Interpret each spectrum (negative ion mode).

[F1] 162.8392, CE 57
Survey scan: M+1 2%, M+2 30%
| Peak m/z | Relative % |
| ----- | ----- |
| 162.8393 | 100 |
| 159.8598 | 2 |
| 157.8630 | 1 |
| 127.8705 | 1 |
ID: Reads as inorganic or metal-containing ion. Eluted at 396 s.

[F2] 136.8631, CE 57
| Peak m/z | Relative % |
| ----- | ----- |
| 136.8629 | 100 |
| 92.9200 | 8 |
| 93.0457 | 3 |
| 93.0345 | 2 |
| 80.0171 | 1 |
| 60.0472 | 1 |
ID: Reads as inorganic or metal-containing ion. This scan alone may not settle the call. Eluted at 385 s.

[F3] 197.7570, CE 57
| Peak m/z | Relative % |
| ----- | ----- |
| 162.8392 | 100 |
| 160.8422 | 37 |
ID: Reads as inorganic or metal-containing ion. The spectrum may be mixed. Eluted at 399 s.

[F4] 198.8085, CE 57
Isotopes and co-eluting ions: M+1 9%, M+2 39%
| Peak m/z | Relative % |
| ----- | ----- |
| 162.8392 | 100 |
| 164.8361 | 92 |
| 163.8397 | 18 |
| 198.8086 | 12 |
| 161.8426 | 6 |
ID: Reads as inorganic or metal-containing ion. Eluted at 398 s.

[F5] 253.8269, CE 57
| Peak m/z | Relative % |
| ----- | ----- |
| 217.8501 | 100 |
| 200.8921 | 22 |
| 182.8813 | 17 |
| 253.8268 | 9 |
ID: Reads as inorganic or metal-containing ion. Eluted at 399 s.

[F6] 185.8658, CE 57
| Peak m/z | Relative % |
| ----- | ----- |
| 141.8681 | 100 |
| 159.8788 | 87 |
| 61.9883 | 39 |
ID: Reads as inorganic or metal-containing ion. Eluted at 379 s.

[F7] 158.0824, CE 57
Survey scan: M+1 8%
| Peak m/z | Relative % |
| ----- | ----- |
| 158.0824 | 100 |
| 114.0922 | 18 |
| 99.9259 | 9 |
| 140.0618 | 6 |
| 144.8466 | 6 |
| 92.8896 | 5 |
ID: Likely formula C7H13NO3 ([M-H]-, ion C7H12NO3-). Eluted at 392 s.

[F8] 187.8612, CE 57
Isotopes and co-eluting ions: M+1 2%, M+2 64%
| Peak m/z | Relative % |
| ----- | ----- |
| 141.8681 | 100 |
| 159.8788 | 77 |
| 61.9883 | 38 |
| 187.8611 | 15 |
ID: Reads as inorganic or metal-containing ion. Eluted at 393 s.

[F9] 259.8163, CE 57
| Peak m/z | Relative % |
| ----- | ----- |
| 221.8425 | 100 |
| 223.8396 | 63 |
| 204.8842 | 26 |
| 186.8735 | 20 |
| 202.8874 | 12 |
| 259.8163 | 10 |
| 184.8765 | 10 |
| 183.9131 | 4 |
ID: Reads as inorganic or metal-containing ion. Eluted at 397 s.

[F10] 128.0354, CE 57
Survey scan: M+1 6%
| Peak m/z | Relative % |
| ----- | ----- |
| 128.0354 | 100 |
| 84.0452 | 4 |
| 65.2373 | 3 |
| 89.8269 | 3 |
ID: Ion formula C5H6NO3-; adduct and structure open. This scan alone may not settle the call. Eluted at 384 s.

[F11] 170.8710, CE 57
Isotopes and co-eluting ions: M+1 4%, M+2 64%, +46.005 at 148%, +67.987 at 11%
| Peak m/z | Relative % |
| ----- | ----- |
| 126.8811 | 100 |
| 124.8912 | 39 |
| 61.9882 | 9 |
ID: Reads as inorganic or metal-containing ion. Eluted at 392 s.

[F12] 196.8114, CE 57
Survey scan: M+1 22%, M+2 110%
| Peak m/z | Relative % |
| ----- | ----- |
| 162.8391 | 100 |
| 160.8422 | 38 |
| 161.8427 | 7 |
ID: Reads as inorganic or metal-containing ion. Eluted at 398 s.

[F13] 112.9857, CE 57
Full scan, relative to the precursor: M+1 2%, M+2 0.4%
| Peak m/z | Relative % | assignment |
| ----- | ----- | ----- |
| 68.9958 | 100 | CF3- (CO2 lost) |
| 112.9852 | 5 | C2F3O2- (precursor) |
ID: [M-H]- of C2HF3O2, probably Trifluoroacetic acid, O=C(O)C(F)(F)F. This scan alone may not settle the call. Eluted at 387 s.
Candidates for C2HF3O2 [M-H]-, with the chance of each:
- 0.76 Trifluoroacetic acid, O=C(O)C(F)(F)F
- 0.24 none of these

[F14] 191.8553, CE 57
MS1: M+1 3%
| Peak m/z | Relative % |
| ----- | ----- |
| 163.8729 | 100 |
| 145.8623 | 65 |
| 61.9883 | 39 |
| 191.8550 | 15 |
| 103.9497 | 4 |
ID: Reads as inorganic or metal-containing ion. Eluted at 391 s.

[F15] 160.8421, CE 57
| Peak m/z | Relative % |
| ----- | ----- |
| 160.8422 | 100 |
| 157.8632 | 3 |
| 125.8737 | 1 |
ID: Reads as inorganic or metal-containing ion. This scan alone may not settle the call. Eluted at 399 s.

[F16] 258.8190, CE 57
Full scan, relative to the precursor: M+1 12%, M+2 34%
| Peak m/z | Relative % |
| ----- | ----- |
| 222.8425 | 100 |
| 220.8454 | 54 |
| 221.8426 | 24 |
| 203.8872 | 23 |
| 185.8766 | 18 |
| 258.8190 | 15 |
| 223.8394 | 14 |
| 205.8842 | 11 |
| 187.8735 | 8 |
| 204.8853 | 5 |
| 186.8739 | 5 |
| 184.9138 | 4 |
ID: Reads as inorganic or metal-containing ion. Eluted at 398 s.

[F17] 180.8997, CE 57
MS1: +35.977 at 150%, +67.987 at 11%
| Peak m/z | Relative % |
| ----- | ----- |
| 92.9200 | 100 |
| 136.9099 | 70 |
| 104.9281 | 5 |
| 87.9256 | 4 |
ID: Reads as inorganic or metal-containing ion. Eluted at 386 s.

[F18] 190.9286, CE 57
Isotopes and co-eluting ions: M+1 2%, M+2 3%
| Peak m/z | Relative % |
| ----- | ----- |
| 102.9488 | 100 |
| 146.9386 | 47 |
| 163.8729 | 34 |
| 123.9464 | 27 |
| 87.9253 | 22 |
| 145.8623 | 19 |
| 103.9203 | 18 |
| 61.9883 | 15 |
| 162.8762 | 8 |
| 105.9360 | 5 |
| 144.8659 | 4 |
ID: Reads as inorganic or metal-containing ion. Eluted at 383 s.

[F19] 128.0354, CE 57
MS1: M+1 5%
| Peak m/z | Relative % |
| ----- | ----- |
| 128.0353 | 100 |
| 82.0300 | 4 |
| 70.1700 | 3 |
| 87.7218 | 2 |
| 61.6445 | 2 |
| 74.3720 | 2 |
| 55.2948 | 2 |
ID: Ion formula C5H6NO3-; adduct and structure open. This scan alone may not settle the call. Eluted at 389 s.

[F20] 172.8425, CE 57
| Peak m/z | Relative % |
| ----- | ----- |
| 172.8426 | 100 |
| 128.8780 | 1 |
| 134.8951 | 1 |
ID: Reads as inorganic or metal-containing ion. This scan alone may not settle the call. Eluted at 398 s.

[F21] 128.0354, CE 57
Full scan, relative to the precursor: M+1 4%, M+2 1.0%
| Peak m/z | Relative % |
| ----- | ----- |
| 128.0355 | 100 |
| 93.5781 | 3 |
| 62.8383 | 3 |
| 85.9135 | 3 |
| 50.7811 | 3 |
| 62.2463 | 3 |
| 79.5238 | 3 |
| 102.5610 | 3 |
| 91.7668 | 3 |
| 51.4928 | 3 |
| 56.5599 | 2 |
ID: Ion formula C5H6NO3-; adduct and structure open. This scan alone may not settle the call. Eluted at 395 s.

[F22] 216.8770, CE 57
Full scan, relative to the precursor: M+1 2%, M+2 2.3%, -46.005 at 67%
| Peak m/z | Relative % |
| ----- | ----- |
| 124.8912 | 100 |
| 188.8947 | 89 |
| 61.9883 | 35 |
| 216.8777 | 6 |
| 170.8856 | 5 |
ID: Reads as inorganic or metal-containing ion. Eluted at 380 s.

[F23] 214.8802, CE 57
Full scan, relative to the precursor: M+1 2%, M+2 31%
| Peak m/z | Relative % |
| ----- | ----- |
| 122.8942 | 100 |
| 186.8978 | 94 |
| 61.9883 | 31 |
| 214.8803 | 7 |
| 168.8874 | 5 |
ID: Reads as inorganic or metal-containing ion. Eluted at 394 s.

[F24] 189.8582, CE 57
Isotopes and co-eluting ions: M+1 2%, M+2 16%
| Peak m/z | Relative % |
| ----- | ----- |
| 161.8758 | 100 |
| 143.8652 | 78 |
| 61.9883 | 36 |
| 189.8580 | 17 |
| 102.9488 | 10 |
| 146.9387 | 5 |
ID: Reads as inorganic or metal-containing ion. Eluted at 382 s.

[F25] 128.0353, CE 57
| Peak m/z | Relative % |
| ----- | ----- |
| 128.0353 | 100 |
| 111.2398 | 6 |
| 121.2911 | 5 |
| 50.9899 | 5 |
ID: Ion formula C5H6NO3-; adduct and structure open. This scan alone may not settle the call. Eluted at 399 s.

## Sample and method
Species named by the depositors: Eggerthella lenta
Mass spectrometer: Thermo Q Exactive HF hybrid Orbitrap
Run details: time: 44; time point: TP3; arg group: HR; sample: HR_c_TP3i_3; material: Bacterial culture supernatant
Title: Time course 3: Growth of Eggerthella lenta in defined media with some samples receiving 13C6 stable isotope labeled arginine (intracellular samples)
